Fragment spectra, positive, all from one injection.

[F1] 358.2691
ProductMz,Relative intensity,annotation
70.0654,47,C4H8N+
72.0810,32,
86.0965,999,C5H12N+
87.0997,63,
120.0807,34,
126.0221,79,
137.0599,881,C8H9O2+
138.0632,87,
148.0518,42,
149.0599,39,
193.0131,52,
199.1806,413,C11H23N2O+
200.1842,66,
227.1753,146,C12H23N2O2+
233.1168,56,
234.0793,69,
245.1857,46,C12H25N2O3+
Result: [M+H]+ of C18H35N3O4; a weak lead is Leu-Leu-Ile, CCC(C)C(NC(=O)C(CC(C)C)NC(=O)C(N)CC(C)C)C(=O)O or something close to it. (p = 0.51). tR 158 s.
Structure candidates for C18H35N3O4 [M+H]+, most likely first: Leu-leu-leu, CC(C)CC(N)C(=O)NC(CC(C)C)C(=O)NC(CC(C)C)C(=O)O (0.12); Leu-Leu-Ile, CCC(C)C(NC(=O)C(CC(C)C)NC(=O)C(N)CC(C)C)C(=O)O (0.05); Ile-Ile-Ile, CCC(C)C(N)C(=O)NC(C(=O)NC(C(=O)O)C(C)CC)C(C)CC (0.04); Leu-Ile-Leu, CCC(C)C(NC(=O)C(N)CC(C)C)C(=O)NC(CC(C)C)C(=O)O (0.04); Ile-Ile-Leu, CCC(C)C(N)C(=O)NC(C(=O)NC(CC(C)C)C(=O)O)C(C)CC (0.03); none of these (0.72)

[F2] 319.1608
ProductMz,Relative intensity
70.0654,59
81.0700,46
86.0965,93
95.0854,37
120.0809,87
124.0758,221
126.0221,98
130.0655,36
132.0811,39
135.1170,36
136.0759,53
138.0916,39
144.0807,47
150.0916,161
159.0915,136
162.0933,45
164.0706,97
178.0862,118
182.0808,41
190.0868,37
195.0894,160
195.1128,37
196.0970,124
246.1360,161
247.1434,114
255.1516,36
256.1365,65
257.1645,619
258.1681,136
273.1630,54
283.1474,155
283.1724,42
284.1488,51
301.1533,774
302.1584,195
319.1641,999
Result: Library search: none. No confident formula. By mass alone: 159.0915 C10H11N2+, 144.0807 C10H10N+, 120.0809 C8H10N+, 86.0965 C5H12N+, 81.0700 C6H9+, 70.0654 C4H8N+. tR 158 s.

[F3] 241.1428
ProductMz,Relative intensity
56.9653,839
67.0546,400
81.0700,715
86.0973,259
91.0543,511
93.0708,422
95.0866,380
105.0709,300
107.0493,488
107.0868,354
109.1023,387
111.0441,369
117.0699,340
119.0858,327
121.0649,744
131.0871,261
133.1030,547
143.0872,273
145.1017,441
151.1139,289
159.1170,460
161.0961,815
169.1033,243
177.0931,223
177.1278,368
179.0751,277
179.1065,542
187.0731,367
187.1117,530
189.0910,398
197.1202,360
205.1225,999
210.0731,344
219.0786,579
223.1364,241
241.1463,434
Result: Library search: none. No confident formula. Mass differences fit 2 H2O to 205.1225, 3 H2O to 187.1117, CH2O2 + H2O to 177.1278. By mass alone: 119.0858 C9H11+, 109.1023 C8H13+, 107.0868 C8H11+, 105.0709 C8H9+, 95.0866 C7H11+, 93.0708 C7H9+, 91.0543 C7H7+, 86.0973 C5H12N+, 81.0700 C6H9+, 67.0546 C5H7+. tR 158 s.

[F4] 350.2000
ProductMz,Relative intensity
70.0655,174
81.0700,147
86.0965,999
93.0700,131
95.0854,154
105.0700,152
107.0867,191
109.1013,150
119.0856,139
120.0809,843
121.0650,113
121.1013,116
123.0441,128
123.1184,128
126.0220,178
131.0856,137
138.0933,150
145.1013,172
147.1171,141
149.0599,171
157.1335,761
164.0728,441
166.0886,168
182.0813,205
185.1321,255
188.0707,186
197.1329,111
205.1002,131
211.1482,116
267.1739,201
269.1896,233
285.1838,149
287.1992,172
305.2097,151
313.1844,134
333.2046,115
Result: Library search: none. No confident formula. By mass alone: 147.1171 C11H15+, 145.1013 C11H13+, 131.0856 C10H11+, 121.1013 C9H13+, 120.0809 C8H10N+, 119.0856 C9H11+, 109.1013 C8H13+, 107.0867 C8H11+, 105.0700 C8H9+, 95.0854 C7H11+, 93.0700 C7H9+, 86.0965 C5H12N+, 81.0700 C6H9+, 70.0655 C4H8N+. tR 159 s.

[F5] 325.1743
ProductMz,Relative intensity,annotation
126.0915,60,C7H12NO+
136.0759,105,C8H10NO+
164.0705,999,C9H10NO2+
165.0741,108,
182.0814,659,C9H12NO3+
183.0848,71,
235.1481,38,
281.1532,52,
Result: Ion formula probably C16H25N2O5+. This spectrum alone may not be enough to confirm it. (p = 0.67). tR 159 s.

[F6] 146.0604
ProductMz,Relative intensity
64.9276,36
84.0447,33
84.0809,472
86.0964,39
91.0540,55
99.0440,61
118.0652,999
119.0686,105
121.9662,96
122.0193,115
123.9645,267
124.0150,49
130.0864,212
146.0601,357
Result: The ion is C9H8NO+. tR 160 s.

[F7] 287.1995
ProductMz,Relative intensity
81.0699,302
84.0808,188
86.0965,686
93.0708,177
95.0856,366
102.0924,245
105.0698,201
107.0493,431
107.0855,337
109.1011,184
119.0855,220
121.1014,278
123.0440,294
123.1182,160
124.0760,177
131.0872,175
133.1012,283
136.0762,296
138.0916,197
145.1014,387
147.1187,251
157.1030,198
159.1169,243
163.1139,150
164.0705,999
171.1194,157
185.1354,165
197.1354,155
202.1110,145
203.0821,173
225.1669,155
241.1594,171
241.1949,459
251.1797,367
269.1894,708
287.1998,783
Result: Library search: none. No confident formula. Mass differences fit H2O to 269.1894, 2 H2O to 251.1797, CH2O2 to 241.1949, C2H6O to 241.1594. By mass alone: 159.1169 C12H15+, 145.1014 C11H13+, 133.1012 C10H13+, 121.1014 C9H13+, 119.0855 C9H11+, 109.1011 C8H13+, 107.0855 C8H11+, 105.0698 C8H9+, 102.0924 C5H12NO+, 95.0856 C7H11+, 93.0708 C7H9+, 86.0965 C5H12N+, 84.0808 C5H10N+, 81.0699 C6H9+. tR 160 s.

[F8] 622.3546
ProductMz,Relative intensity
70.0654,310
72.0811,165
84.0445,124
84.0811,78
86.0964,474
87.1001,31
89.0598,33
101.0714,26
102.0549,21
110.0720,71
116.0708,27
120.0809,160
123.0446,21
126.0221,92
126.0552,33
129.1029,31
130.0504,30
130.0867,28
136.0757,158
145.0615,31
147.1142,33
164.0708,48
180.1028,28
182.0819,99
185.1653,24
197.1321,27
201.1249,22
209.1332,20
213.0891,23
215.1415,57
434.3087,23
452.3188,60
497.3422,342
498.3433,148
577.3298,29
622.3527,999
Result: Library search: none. No confident formula. By mass alone: 130.0504 C5H8NO3+, 129.1029 C6H13N2O+, 120.0809 C8H10N+, 116.0708 C5H10NO2+, 101.0714 C4H9N2O+, 89.0598 C4H9O2+, 86.0964 C5H12N+, 84.0811 C5H10N+, 84.0445 C4H6NO+, 72.0811 C4H10N+, 70.0654 C4H8N+. tR 160 s.

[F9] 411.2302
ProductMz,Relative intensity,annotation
70.0654,65,C4H8N+
86.0964,80,C5H12N+
107.0491,130,C7H7O+
108.0808,52,C7H10N+
120.0808,113,C8H10N+
136.1123,65,C9H14N+
138.0915,384,C8H12NO+
139.0949,37,
150.0913,34,
162.0911,106,C10H12NO+
168.1019,201,C9H14NO2+
177.1026,32,
180.1019,656,C10H14NO2+
181.1053,75,
182.1180,38,
214.1228,36,
274.1431,372,C16H20NO3+
275.1466,81,
287.1052,999,
288.1081,105,
305.1848,37,
Result: Ion formula probably C24H31N2O4+. A better scan would help confirm this. (p = 0.76). tR 161 s.

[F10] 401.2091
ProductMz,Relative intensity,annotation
70.0654,275,C4H8N+
72.0810,999,C4H10N+
73.0850,54,
84.0452,61,C4H6NO+
84.0809,78,C5H10N+
86.0964,542,C5H12N+
103.0398,54,C4H7O3+
107.0492,71,C7H7O+
116.0707,338,C5H10NO2+
120.0809,185,C8H10N+
121.0649,133,C8H9O+
123.0441,226,C7H7O2+
126.0235,94,
129.1038,52,
130.0500,131,C5H8NO3+
133.1016,72,C10H13+
136.0775,61,
143.1182,81,C7H15N2O+
149.0597,226,C9H9O2+
165.0546,135,C9H9O3+
171.1164,52,C13H15+
207.1160,60,C16H15+
220.1331,727,C13H18NO2+
221.1367,148,
236.1278,671,C13H18NO3+
237.1351,151,C13H19NO3+•
237.1633,621,C18H21+
238.1665,97,
253.1542,476,C13H21N2O3+
254.1617,82,
285.1881,61,
331.1962,65,
349.2065,58,
358.2112,108,
383.2064,58,
401.2089,530,precursor
Result: Ion C22H29N2O5+, likely [M+H]+ of C22H28N2O5; structure open. (p = 0.88). tR 162 s.
Structure candidates for C22H28N2O5 [M+H]+, most likely first: O=C(CCc1ccc(O)cc1)NCCCCNC(=O)CCc1ccc(O)c(O)c1 (in silico) (0.22); none of these (0.78)

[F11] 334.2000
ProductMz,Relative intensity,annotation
70.0654,142,C4H8N+
81.0700,272,C6H9+
86.0965,343,C5H12N+
93.0698,199,C7H9+
95.0855,240,C7H11+
105.0699,185,C8H9+
107.0490,149,C7H7O+
107.0855,255,C8H11+
109.1013,189,C8H13+
119.0857,184,C9H11+
120.0810,229,C8H10N+
121.1012,264,C9H13+
126.0221,370,
126.0915,536,C7H12NO+
131.0855,168,C10H11+
133.0648,195,C9H9O+
133.1015,253,C10H13+
143.1181,148,
145.1013,281,C11H13+
147.1170,277,C11H15+
149.0961,151,C10H13O+
159.1170,142,C12H15+
163.1118,200,C11H15O+
164.0703,184,C9H10NO2+
171.1169,140,C13H15+
180.1019,565,C10H14NO2+
253.1951,220,
269.1897,154,
270.1914,282,
271.2071,213,
289.2200,180,
298.1792,846,C19H24NO2+
303.1691,150,
316.1916,363,C19H26NO3+
317.2112,175,
334.2012,999,precursor
Result: Ion formula probably C19H28NO4+. A better scan would help confirm this. (p = 0.76). tR 162 s.

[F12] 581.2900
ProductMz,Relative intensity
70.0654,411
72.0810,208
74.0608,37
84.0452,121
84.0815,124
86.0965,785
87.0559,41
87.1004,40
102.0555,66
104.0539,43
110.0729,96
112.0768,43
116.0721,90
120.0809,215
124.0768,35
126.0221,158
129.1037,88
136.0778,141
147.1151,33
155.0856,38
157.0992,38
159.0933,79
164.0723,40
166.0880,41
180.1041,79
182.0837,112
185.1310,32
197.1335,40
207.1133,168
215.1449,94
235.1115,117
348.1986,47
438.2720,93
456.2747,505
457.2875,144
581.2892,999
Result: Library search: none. No confident formula. By mass alone: 120.0809 C8H10N+, 112.0768 C6H10NO+, 102.0555 C4H8NO2+, 87.0559 C3H7N2O+, 86.0965 C5H12N+, 84.0815 C5H10N+, 84.0452 C4H6NO+, 72.0810 C4H10N+, 70.0654 C4H8N+. tR 163 s.

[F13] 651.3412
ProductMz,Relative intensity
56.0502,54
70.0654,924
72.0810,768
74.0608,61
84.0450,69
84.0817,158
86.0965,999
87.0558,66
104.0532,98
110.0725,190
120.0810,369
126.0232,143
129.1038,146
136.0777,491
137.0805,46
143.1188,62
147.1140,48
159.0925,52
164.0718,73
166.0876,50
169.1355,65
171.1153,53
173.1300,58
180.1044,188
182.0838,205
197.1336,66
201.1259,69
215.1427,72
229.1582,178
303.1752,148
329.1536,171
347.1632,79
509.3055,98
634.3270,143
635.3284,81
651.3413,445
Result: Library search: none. No confident formula. By mass alone: 143.1188 C7H15N2O+, 120.0810 C8H10N+, 87.0558 C3H7N2O+, 86.0965 C5H12N+, 84.0817 C5H10N+, 84.0450 C4H6NO+, 74.0608 C3H8NO+, 72.0810 C4H10N+, 70.0654 C4H8N+, 56.0502 C3H6N+. tR 163 s.

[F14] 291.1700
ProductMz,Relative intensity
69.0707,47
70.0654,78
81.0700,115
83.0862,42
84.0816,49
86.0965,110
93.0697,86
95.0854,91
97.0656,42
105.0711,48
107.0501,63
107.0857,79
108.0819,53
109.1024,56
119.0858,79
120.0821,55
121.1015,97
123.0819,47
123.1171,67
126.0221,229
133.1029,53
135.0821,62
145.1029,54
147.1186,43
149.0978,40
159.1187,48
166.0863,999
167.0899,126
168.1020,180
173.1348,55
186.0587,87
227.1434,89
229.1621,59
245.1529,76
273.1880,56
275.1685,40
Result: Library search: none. Formula candidates: C16H23N2O3+ (score 0.40, explains 80%). By mass alone: 123.1171 C9H15+, 121.1015 C9H13+, 119.0858 C9H11+, 109.1024 C8H13+, 108.0819 C7H10N+, 107.0857 C8H11+, 107.0501 C7H7O+, 95.0854 C7H11+, 93.0697 C7H9+, 86.0965 C5H12N+, 81.0700 C6H9+, 70.0654 C4H8N+. tR 163 s.

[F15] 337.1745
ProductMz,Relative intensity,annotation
124.0758,108,C7H10NO+
136.0758,85,C8H10NO+
164.0705,999,C9H10NO2+
165.0741,110,
182.0813,909,C9H12NO3+
183.0847,106,
213.0548,35,
Result: Ion formula probably C17H25N2O5+. Another ion of the same compound would help confirm this. (p = 0.78). tR 164 s.

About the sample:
Source: Mus musculus
Instrument: Q Exactive
Genotype: Ldlr knockout
Medium: high-fat diet
Health: obstructive sleep apnea model
Time: age 12 weeks
Method: RPLC positive mode Q Exactive
Material: feces
Treatment: intermittent hypoxia and hypercapnia
Title: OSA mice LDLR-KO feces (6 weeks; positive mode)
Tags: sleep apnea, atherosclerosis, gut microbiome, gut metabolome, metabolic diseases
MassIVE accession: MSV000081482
